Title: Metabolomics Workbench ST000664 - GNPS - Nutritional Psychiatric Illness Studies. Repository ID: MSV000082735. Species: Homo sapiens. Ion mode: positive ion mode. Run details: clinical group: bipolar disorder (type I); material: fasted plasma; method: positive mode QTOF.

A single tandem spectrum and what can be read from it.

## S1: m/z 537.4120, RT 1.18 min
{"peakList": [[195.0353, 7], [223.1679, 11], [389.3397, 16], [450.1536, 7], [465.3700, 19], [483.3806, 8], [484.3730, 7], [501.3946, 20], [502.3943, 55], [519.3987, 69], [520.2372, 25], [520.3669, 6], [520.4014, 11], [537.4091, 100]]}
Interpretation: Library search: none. No confident formula. Losses from the precursor: 2 H2O to 501.3946, 3 H2O to 483.3806.
